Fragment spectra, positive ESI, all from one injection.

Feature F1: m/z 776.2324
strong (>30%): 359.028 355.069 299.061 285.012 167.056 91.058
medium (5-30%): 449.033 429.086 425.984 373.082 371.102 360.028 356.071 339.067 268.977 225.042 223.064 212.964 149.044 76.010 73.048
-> Likely siloxane background ion. Estimated probability 0.95. Retention 3.1 min.

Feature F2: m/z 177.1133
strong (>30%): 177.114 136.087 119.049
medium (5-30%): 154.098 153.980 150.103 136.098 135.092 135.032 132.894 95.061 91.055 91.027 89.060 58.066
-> Tentative composition C9H13N4+. Retention 5.8 min.

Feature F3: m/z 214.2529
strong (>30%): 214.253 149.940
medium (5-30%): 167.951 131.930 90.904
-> Tentative composition C14H32N+. Retention 10.4 min.

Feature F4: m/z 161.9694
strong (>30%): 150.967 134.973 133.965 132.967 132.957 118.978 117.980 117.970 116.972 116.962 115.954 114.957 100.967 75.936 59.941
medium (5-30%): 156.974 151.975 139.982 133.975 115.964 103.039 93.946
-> Likely inorganic or metal-containing ion. Estimated probability 0.65. Retention 0.2 min.

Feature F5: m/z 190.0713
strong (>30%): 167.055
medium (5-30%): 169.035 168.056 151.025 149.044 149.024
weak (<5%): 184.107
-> Likely siloxane background ion. Estimated probability 0.95. Retention 2.7 min.

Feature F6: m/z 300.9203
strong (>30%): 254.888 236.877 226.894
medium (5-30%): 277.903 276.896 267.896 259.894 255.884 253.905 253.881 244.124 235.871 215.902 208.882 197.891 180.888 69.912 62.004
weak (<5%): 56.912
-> Likely inorganic or metal-containing ion. Estimated probability 0.80. Retention 14.2 min.

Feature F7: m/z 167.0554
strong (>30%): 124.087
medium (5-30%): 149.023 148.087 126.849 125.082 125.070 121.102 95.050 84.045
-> Low-mass fragments fit 84.045 C4H6NO+. Possible markers: 84.045 (glutamate or glutamine fragment). Retention 10.7 min.

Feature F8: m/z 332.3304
strong (>30%): 332.332 [precursor] 91.055 [C7H7+]
medium (5-30%): 292.063 286.139 240.268 [C16H34N+] 182.869 58.066 [C3H8N+]
-> [M]+ of C23H42N; a weak lead is Benzyl-dimethyl-tetradecylammonium, CCCCCCCCCCCCCC[N+](C)(C)Cc1ccccc1 or something close to it. Class: Benzene and substituted derivatives. Estimated probability 0.61. Retention 13.8 min.
Structure candidates for C23H42N [M]+, most likely first: Benzyl-dimethyl-tetradecylammonium, CCCCCCCCCCCCCC[N+](C)(C)Cc1ccccc1: 61%; something else: 39%

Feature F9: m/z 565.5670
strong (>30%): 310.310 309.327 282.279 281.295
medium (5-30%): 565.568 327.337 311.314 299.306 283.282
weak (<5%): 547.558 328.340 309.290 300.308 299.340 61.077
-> Ion C36H73N2O2+, likely [M+H]+ of C36H72N2O2; structure open. Retention 3.5 min.

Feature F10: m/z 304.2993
strong (>30%): 304.300 [precursor] 91.055 [C7H7+]
medium (5-30%): 212.238 [C14H30N+] 80.050 [C5H6N+] 58.066 [C3H8N+]
weak (<5%): 276.912 149.948 57.071 [C4H9+]
-> [M]+ of C21H38N; a weak lead is Benzododecinium, CCCCCCCCCCCC[N+](C)(C)Cc1ccccc1 or something close to it. Estimated probability 0.69. Retention 13.9 min.
Structure candidates for C21H38N [M]+, most likely first: Benzododecinium, CCCCCCCCCCCC[N+](C)(C)Cc1ccccc1: 34%; Cetylpyridinium, CCCCCCCCCCCCCCCC[n+]1ccccc1: 6%; something else: 60%

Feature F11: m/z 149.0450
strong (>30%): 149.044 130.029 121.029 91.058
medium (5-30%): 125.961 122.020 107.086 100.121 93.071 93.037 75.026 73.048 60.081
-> Unassigned. Retention 2.1 min.

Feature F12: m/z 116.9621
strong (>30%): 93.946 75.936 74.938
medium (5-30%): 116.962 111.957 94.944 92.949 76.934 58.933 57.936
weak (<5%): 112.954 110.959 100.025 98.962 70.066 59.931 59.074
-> Likely inorganic or metal-containing ion. Estimated probability 0.80. Retention 0.2 min.

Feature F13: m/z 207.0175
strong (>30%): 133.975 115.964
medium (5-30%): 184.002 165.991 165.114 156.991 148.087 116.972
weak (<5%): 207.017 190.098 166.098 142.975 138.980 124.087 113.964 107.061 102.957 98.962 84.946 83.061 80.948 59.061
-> Unassigned. Retention 6.0 min.

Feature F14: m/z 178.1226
strong (>30%): 178.123 [precursor] 119.049 [C8H7O+]
medium (5-30%): 124.829 117.927 91.055 [C7H7+] 58.911 58.066 [C3H8N+]
-> Ion C11H16NO+, likely [M+H]+ of C11H15NO; structure open. A better scan would help confirm this. Estimated probability 0.87. Retention 15.9 min.
Structure candidates for C11H16NO [M]+, most likely first: [(E)-2-(4-hydroxyphenyl)ethenyl]-trimethylazanium, C[N+](C)(C)C=Cc1ccc(O)cc1: 6%; trimethyl(phenacyl)azanium, C[N+](C)(C)CC(=O)c1ccccc1: 4%; something else: 90%

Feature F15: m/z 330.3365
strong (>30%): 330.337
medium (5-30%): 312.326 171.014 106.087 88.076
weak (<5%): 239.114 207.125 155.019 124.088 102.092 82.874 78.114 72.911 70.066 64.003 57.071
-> Ion C20H44NO2+, likely [M+H]+ of C20H43NO2; structure open. Retention 10.6 min.

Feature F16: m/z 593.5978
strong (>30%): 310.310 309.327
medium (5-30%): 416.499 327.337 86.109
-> Ion formula C38H77N2O2+; adduct and structure open. Retention 3.2 min.

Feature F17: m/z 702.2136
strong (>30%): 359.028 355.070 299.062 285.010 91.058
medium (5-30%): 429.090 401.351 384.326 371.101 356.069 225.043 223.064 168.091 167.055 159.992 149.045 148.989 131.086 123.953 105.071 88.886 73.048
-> Likely siloxane background ion. Estimated probability 0.95. Retention 3.0 min.

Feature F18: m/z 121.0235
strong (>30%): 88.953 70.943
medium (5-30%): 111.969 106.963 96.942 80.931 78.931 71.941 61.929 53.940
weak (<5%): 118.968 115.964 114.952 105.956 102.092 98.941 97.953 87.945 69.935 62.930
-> Likely inorganic or metal-containing ion. Estimated probability 0.80. Retention 6.1 min.

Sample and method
Organism listed for the study: Rattus norvegicus
Mass spectrometer: Q Exactive
Preparation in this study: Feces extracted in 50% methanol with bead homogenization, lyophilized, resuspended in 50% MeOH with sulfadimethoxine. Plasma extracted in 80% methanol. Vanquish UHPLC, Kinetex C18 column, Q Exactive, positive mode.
Method: wash method
Study: ONR Primary - Stool and Plasma
Tags: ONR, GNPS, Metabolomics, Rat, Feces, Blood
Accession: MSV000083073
